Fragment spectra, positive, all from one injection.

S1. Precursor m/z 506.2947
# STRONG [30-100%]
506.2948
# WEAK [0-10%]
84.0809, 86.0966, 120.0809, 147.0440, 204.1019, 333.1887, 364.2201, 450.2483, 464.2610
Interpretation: Fragments with one fitting formula: 120.0809 C8H10N+, 86.0966 C5H12N+, 84.0809 C5H10N+. Ranked ion formulas (unconfirmed): C28H44NO5S+ (score 0.39, explains 96%). tR 2.6 min.

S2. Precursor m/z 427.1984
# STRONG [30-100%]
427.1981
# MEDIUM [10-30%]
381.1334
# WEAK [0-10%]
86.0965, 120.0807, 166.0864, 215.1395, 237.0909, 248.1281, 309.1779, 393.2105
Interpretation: Losses from the precursor: H2S to 393.2105. Fragments with one fitting formula: 120.0807 C8H10N+, 86.0965 C5H12N+. tR 2.3 min.

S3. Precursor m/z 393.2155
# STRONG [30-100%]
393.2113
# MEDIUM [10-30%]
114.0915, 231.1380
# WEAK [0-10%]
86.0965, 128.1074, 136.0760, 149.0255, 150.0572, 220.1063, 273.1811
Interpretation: Fragments with one fitting formula: 128.1074 C7H14NO+, 86.0965 C5H12N+. tR 2.2 min.

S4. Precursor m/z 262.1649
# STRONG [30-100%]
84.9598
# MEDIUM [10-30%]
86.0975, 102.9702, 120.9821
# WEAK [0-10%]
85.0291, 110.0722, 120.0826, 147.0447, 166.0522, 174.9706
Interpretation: Ion formula probably C12H24NO5+. This spectrum alone may not be enough to confirm it. Much of the strong signal is not assigned to this ion. tR 2.3 min.

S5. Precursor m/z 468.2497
# STRONG [30-100%]
147.0441 [C9H7O2+], 177.0547 [C10H9O3+], 204.1020 [C12H14NO2+], 234.1125 [C13H16NO3+], 292.2015 [C16H26N3O2+ loss of C10H8O3], 322.2124 [C17H28N3O3+ loss of C9H6O2], 468.2495 [precursor]
# MEDIUM [10-30%]
145.0285 [C9H5O2+], 146.0601 [C9H8NO+], 275.1748 [C16H23N2O2+ loss of C10H11NO3]
Interpretation: [M+H]+ of C26H33N3O5; a weak lead is COc1cc(C=CC(=O)NCCCCN(CCCN)C(=O)C=Cc2ccc(O)cc2)ccc1O or something close to it. Likely class: Cinnamic acids and derivatives. Confidence 0.53. tR 2.5 min.
Candidates for C26H33N3O5 [M+H]+, with the chance of each: COc1cc(C=CC(=O)NCCCCN(CCCN)C(=O)C=Cc2ccc(O)cc2)ccc1O, p=0.12; COc1cc(C=CC(=O)NCCCCNCCCNC(=O)C=Cc2ccc(O)cc2)ccc1O, p=0.11; COc1cc(C=CC(=O)N(CCCCN)CCCNC(=O)C=Cc2ccc(O)cc2)ccc1O, p=0.10; COc1cc(C=CC(=O)NCCCNCCCCNC(=O)C=Cc2ccc(O)cc2)ccc1O, p=0.05; none of these, p=0.62

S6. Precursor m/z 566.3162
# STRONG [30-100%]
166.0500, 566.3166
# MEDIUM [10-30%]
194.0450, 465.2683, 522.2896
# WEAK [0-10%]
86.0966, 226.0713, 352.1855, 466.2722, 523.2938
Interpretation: Fragments with one fitting formula: 86.0966 C5H12N+. tR 2.2 min.

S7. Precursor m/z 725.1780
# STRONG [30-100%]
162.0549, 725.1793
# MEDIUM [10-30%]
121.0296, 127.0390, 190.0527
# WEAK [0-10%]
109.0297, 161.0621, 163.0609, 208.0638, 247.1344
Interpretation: No confident match or formula. tR 2.3 min.

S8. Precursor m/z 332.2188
# STRONG [30-100%]
86.0966 [C5H12N+], 173.1286 [C8H17N2O2+ loss of C7H13NO3]
# MEDIUM [10-30%]
162.0551 [C9H8NO2+ loss of C6H22N2O3], 201.1234 [C9H17N2O3+ loss of C6H13NO2]
# WEAK [0-10%]
87.0554 [C3H7N2O+], 116.0709 [C5H10NO2+], 120.0809 [C8H10N+], 128.1073 [C7H14NO+], 132.1017 [C6H14NO2+], 174.1323
Interpretation: [M+H]+ of C15H29N3O5; a weak lead is Ser-Ile-Leu, CCC(C)C(NC(=O)C(N)CO)C(=O)NC(CC(C)C)C(=O)O or something close to it. Likely class: Carboxylic acids and derivatives. Confidence 0.51. tR 2.2 min.
Candidates for C15H29N3O5 [M+H]+, with the chance of each: Ser-Ile-Ile, CCC(C)C(NC(=O)C(NC(=O)C(N)CO)C(C)CC)C(=O)O, p=0.16; Ser-Ile-Leu, CCC(C)C(NC(=O)C(N)CO)C(=O)NC(CC(C)C)C(=O)O, p=0.10; Ser-Leu-Leu, CC(C)CC(NC(=O)C(CC(C)C)NC(=O)C(N)CO)C(=O)O, p=0.04; Ser-Leu-Ile, CCC(C)C(NC(=O)C(CC(C)C)NC(=O)C(N)CO)C(=O)O, p=0.04; none of these, p=0.66

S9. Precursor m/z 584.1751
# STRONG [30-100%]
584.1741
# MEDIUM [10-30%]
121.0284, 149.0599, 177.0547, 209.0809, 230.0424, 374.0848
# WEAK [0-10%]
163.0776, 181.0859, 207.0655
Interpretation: Unassigned. tR 2.4 min.

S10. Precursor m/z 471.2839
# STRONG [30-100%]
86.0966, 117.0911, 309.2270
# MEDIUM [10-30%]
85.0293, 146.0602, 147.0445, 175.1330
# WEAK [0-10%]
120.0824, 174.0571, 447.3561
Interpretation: Fragments with one fitting formula: 86.0966 C5H12N+, 85.0293 C4H5O2+. tR 2.5 min.

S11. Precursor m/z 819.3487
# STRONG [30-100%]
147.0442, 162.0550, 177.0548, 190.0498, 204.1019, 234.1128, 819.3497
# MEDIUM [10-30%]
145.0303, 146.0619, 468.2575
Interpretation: Unknown. tR 2.6 min.

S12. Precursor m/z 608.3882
# STRONG [30-100%]
89.0598 [C4H9O2+], 133.0860 [C6H13O3+]
# MEDIUM [10-30%]
87.0441 [C4H7O2+], 147.0441 [C9H7O2+], 162.0549 [C9H8NO2+], 177.1123 [C8H17O4+]
# WEAK [0-10%]
131.0494 [C9H7O+], 140.0684, 177.0570, 190.0498 [C10H8NO3+]
Interpretation: Ion formula probably C26H58NO14+. A better scan would help confirm this. Confidence 0.74. tR 2.5 min.

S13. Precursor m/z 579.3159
# STRONG [30-100%]
301.1517
# MEDIUM [10-30%]
140.0683 [C5H11NNaO2+], 302.1550
# WEAK [0-10%]
86.0973, 141.0721, 161.0616, 162.0550 [C9H8NO2+], 167.0727, 190.0530, 301.1193
Interpretation: Ion formula probably C30H44N4NaO6+. This ion alone may not settle the call. Confidence 0.85. tR 2.5 min.

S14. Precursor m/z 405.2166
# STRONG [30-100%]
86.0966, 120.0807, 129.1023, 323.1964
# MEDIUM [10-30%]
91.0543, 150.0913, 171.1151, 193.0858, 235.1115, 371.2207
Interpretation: Fragments with one fitting formula: 120.0807 C8H10N+, 91.0543 C7H7+, 86.0966 C5H12N+. tR 2.3 min.

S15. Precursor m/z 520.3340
# STRONG [30-100%]
89.0598 [C4H9O2+ (piece *CCOCCO)], 133.0860 [C6H13O3+ (piece *CCOCCOCCO)]
# MEDIUM [10-30%]
87.0442 [C4H7O2+], 124.0393, 163.0392 [C9H7O3+], 177.0545 [C10H9O3+], 177.1124 [C8H17O4+ (piece *CCOCCOCCOCCO)], 268.0811, 430.1128, 503.3070 [C22H47O12+ loss of NH3]
Interpretation: Likely undecaethylene glycol, OCCOCCOCCOCCOCCOCCOCCOCCOCCOCCOCCO (C22H46O12, [M+NH4]+). Confidence 0.77. tR 2.3 min.
Candidates for C22H46O12 [M+NH4]+, with the chance of each: undecaethylene glycol, OCCOCCOCCOCCOCCOCCOCCOCCOCCOCCOCCO, p=0.77; CCOC(O)COCCOCCOCCOCCOCCOCCOCCOCCOCCO, p=0.04; none of these, p=0.19

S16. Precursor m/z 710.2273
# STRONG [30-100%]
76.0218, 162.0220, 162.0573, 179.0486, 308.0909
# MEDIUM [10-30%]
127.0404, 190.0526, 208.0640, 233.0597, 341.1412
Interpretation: No annotation. tR 2.2 min.

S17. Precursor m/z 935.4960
# STRONG [30-100%]
147.0441 [C9H7O2+], 177.0547 [C10H9O3+], 204.1020 [C12H14NO2+], 234.1125 [C13H16NO3+], 292.2015 [C16H26N3O2+], 322.2125 [C17H28N3O3+], 468.2495 [C26H34N3O5+], 469.2518
# MEDIUM [10-30%]
145.0303, 438.2393 [C25H32N3O4+]
Interpretation: Ion formula probably C52H67N6O10+. This ion alone may not settle the call. Confidence 0.54. tR 2.6 min.

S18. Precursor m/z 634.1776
# STRONG [30-100%]
121.0284 [C7H5O2+], 162.0551 [C9H8NO2+], 190.0500 [C10H8NO3+]
# MEDIUM [10-30%]
109.0286 [C6H5O2+], 139.0390 [C7H7O3+], 208.0605 [C10H10NO4+], 265.0703 [C13H13O6+]
# WEAK [0-10%]
122.0321, 334.0919 [C16H16NO7+], 359.1927
Interpretation: Ion formula probably C29H32NO15+. A better scan would help confirm this. Confidence 0.68. tR 2.2 min.

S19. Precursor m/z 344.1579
# STRONG [30-100%]
344.1582 [precursor]
# MEDIUM [10-30%]
86.0965 [C5H12N+], 187.1442 [C9H19N2O2+ loss of C7H4NNaO2]
# WEAK [0-10%]
130.0865 [C6H12NO2+], 147.0459, 181.1359, 182.0268, 199.1806, 215.1392 [C10H19N2O3+ loss of C6H4NNaO], 227.1792
Interpretation: Likely formula C16H23N3O4 ([M+Na]+, ion C16H23N3NaO4+). This ion alone may not settle the call. Confidence 0.88. tR 2.2 min.

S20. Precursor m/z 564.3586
# STRONG [30-100%]
89.0598 [C4H9O2+ (piece *CCOCCO)], 121.0284 [C7H5O2+], 133.0859 [C6H13O3+ (piece *CCOCCOCCO)]
# MEDIUM [10-30%]
87.0443 [C4H7O2+], 139.0390 [C7H7O3+], 177.0547 [C10H9O3+], 177.1121 [C8H17O4+ (piece *CCOCCOCCOCCO)]
# WEAK [0-10%]
167.0728, 193.0859 [C11H13O3+], 265.0702 [C13H13O6+]
Interpretation: Likely dodecaethylene glycol, OCCOCCOCCOCCOCCOCCOCCOCCOCCOCCOCCOCCO (C24H50O13, [M+NH4]+). Likely class: Organooxygen compounds. Confidence 0.84. tR 2.4 min.
Candidates for C24H50O13 [M+NH4]+, with the chance of each: dodecaethylene glycol, OCCOCCOCCOCCOCCOCCOCCOCCOCCOCCOCCOCCO, p=0.84; none of these, p=0.16

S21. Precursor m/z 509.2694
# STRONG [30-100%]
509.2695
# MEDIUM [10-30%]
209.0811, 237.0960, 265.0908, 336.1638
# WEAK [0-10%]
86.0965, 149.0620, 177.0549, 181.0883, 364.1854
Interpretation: Fragments with one fitting formula: 86.0965 C5H12N+. tR 2.4 min.

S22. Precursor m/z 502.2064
# STRONG [30-100%]
131.0492 [C9H7O+], 232.0708 [C11H13NaO4+•], 502.2047 [precursor]
# MEDIUM [10-30%]
163.0777, 233.0773 [C11H14NaO4+], 262.1046 [C12H17NNaO4+], 292.1155 [C13H19NNaO5+]
# WEAK [0-10%]
86.0966 [C5H12N+], 137.0597 [C8H9O2+], 147.0443 [C9H7O2+]
Interpretation: Ion formula probably C24H33NNaO9+. Confidence 0.67. tR 2.4 min.
Candidates for C24H33NO9 [M+Na]+, with the chance of each: COc1cc(C(NCCO)C(CO)Oc2c(OC)cc(C=CCO)cc2OC)cc(OC)c1O (in silico), p=0.13; none of these, p=0.87

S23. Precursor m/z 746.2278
# STRONG [30-100%]
746.2270 [precursor]
# MEDIUM [10-30%]
162.0573, 374.0850, 392.0966, 536.1381, 584.1735 [C27H31NNaO12+ loss of C6H10O5]
# WEAK [0-10%]
151.0413, 177.0573 [C13H7N+•], 230.0465, 346.0952
Interpretation: Likely formula C33H41NO17 ([M+Na]+, ion C33H41NNaO17+). Confidence 0.88. tR 2.3 min.

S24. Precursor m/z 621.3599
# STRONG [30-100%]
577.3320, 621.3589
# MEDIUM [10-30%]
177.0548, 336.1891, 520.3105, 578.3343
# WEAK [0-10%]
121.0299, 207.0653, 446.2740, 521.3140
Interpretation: No annotation. tR 2.6 min.

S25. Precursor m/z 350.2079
# STRONG [30-100%]
86.0965 [C5H12N+], 120.0808 [C8H10N+], 162.0550 [C9H8NO2+ loss of C9H20N2O2], 233.1649 [C14H21N2O+ loss of C4H7NO3]
# MEDIUM [10-30%]
190.0499 [C10H8NO3+ loss of C8H20N2O], 208.0602 [C10H10NO4+ loss of C8H18N2], 219.1496 [C13H19N2O+ loss of C5H9NO3], 237.1231 [C12H17N2O3+ loss of C6H11NO]
# WEAK [0-10%]
121.0842, 261.1591 [C15H21N2O2+ loss of C3H7NO2]
Interpretation: Ion formula probably C18H28N3O4+. Confidence 0.69. tR 2.3 min.
Candidates for C18H27N3O4 [M+H]+, with the chance of each: Leu-Phe-Ala, CC(C)CC(N)C(=O)NC(Cc1ccccc1)C(=O)NC(C)C(=O)O, p=0.16; Leu-Ala-Phe, CC(C)CC(N)C(=O)NC(C)C(=O)NC(Cc1ccccc1)C(=O)O, p=0.08; Phe-Leu-Ala, CC(C)CC(NC(=O)C(N)Cc1ccccc1)C(=O)NC(C)C(=O)O, p=0.07; Phe-Ile-Ala, CCC(C)C(NC(=O)C(N)Cc1ccccc1)C(=O)NC(C)C(=O)O, p=0.04; Ile-Phe-Ala, CCC(C)C(N)C(=O)NC(Cc1ccccc1)C(=O)NC(C)C(=O)O, p=0.04; none of these, p=0.61

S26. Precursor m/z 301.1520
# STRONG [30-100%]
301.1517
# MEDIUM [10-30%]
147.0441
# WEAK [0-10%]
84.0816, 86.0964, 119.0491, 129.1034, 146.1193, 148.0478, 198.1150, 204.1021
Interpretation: Fragments with one fitting formula: 86.0964 C5H12N+, 84.0816 C5H10N+. tR 2.5 min.

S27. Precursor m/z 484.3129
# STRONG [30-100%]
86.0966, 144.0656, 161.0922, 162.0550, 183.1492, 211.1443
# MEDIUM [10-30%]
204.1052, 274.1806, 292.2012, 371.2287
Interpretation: Fragments with one fitting formula: 144.0656 C6H10NO3+, 86.0966 C5H12N+. tR 2.3 min.

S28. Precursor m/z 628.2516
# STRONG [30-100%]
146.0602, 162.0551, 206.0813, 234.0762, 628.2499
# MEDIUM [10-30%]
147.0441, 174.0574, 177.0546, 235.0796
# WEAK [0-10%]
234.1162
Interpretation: No confident match or formula. tR 2.5 min.

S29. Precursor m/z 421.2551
# STRONG [30-100%]
86.0965 [C5H12N+], 120.0808 [C8H10N+], 164.1072 [C10H14NO+], 337.2120 [C18H29N2O4+ loss of CH8O4], 385.2333 [C19H33N2O6+ loss of 2 H2O]
# MEDIUM [10-30%]
146.1176 [C7H16NO2+], 224.1283 [C12H18NO3+ loss of C7H19NO5], 230.1386 [C11H20NO4+ loss of C8H17NO4], 237.1233, 338.2151
Interpretation: Ion formula probably C19H37N2O8+. Confidence 0.56. tR 2.5 min.
Candidates for C19H36N2O8 [M+H]+, with the chance of each: COC(=O)C(CC(C)C)NC(=O)C(CC(C)C)NCC(=O)C(O)C(O)C(O)CO (in silico), p=0.15; none of these, p=0.85

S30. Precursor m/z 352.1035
# STRONG [30-100%]
162.0551 [C9H8NO2+ loss of C7H10O6]
# MEDIUM [10-30%]
120.0809 [C8H10N+], 147.0442 [C9H7O2+], 163.0586, 188.0707 [C11H10NO2+ loss of C5H8O6], 190.0499 [C10H8NO3+ loss of C6H10O5], 208.0607 [C10H10NO4+ loss of C6H8O4]
# WEAK [0-10%]
97.0285, 109.0286, 205.0974
Interpretation: Composition C16H18NO8+; not identified further. A better scan would help confirm this. Confidence 0.93. tR 2.6 min.

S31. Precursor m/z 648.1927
# STRONG [30-100%]
162.0550 [C9H8NO2+], 190.0499 [C10H8NO3+]
# MEDIUM [10-30%]
107.0492 [C7H7O+], 109.0284 [C6H5O2+], 127.0389 [C6H7O3+], 163.0588, 208.0606 [C10H10NO4+]
# WEAK [0-10%]
97.0285 [C5H5O2+], 215.0701 [C13H11O3+], 334.0926 [C16H16NO7+]
Interpretation: Likely formula C30H33NO15 ([M+H]+, ion C30H34NO15+). Confidence 0.81. tR 2.4 min.

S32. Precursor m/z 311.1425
# STRONG [30-100%]
120.0809 [C8H10N+ loss of C7H13NO3S], 164.0742 [C6H14NO2S+ loss of C9H9NO]
# MEDIUM [10-30%]
104.0529 [C4H10NS+], 147.0474 [C6H11O2S+ loss of C9H12N2O], 151.0392 [C8H7O3+ loss of C7H16N2S]
# WEAK [0-10%]
86.0965 [C5H12N+], 121.0841, 165.0797, 203.1183 [C12H15N2O+ loss of C3H8O2S], 248.9007
Interpretation: [M+H]+ of C15H22N2O3S; probably COC(=O)C(CCSC)NC(=O)C(N)Cc1ccccc1 or a near isomer. Likely class: Carboxylic acids and derivatives. Confidence 0.73. tR 2.5 min.
Candidates for C15H22N2O3S [M+H]+, with the chance of each: COC(=O)C(CCSC)NC(=O)C(N)Cc1ccccc1, p=0.73; none of these, p=0.27

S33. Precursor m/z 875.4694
# STRONG [30-100%]
147.0441 [C9H7O2+], 204.1020 [C12H14NO2+], 292.2014 [C16H26N3O2+], 438.2387 [C25H32N3O4+], 439.2421
# MEDIUM [10-30%]
274.1911 [C16H24N3O+], 275.1742, 293.2046
# WEAK [0-10%]
205.1053, 221.1286 [C12H17N2O2+]
Interpretation: Ion formula probably C50H63N6O8+. Confidence 0.67. tR 2.5 min.

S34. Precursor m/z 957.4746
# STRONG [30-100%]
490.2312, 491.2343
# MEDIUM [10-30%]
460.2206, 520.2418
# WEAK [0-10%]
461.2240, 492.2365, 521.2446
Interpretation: [2M+Na]+ of C26H33N3O5; a weak lead is COc1cc(C=CC(=O)NCCCCN(CCCN)C(=O)C=Cc2ccc(O)cc2)ccc1O or something close to it. Likely class: Cinnamic acids and derivatives. This ion alone may not settle the call. Confidence 0.52. tR 2.6 min.

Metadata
Organism or sample type: Zea mays
Mass spectrometer: Q-Exactive
Preparation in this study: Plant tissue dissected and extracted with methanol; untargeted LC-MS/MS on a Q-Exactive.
Treatment: untreated control
Material: corn plant tissue
Extract: methanol
Dataset: Corn-Bacillus Interaction V
Tags: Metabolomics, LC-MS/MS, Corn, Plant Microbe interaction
